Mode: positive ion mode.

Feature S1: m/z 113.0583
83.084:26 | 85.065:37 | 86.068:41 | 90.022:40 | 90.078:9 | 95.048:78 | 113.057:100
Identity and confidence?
Precursor loses H2O to 95.048. Elutes at 0.9 min.

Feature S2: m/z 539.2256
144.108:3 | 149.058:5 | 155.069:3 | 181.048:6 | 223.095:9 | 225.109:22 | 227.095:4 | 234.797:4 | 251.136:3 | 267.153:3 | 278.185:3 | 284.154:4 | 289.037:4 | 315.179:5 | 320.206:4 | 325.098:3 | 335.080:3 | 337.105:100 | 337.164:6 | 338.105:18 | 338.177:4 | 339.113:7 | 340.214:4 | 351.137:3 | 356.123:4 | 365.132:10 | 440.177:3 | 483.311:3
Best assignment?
Ion formula probably C28H36NaO9+. Confidence 0.54. Elutes at 1.8 min.
Peaks: 149.058 C9H9O2+ | 181.048 C9H9O4+ | 223.095 C12H15O4+ | 225.109 C10H18NaO4+ | 315.179 C16H27O6+ | 337.164 C18H25O6+

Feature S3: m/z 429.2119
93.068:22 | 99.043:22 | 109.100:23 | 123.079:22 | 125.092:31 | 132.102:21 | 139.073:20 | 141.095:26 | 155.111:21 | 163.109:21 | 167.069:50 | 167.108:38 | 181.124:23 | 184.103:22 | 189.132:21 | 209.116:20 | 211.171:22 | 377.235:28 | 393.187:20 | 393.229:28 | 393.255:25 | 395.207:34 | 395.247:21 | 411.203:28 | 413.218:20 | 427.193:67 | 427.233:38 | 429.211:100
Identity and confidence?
Ion formula probably C21H33O9+. Elutes at 3.9 min.

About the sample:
Source: Homo sapiens
MS platform: maXis
Study design: Surface skin metabolomics of surfers sampled at different body sites, plus a surfboard sample. Volunteers were each swabbed at nine body sites. The design allows comparison of body sites.
Preparation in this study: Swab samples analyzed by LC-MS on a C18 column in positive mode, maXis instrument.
Method: C18 column, positive mode, maXis
Material: skin swab, nose
Title: Surferbiome London
Repository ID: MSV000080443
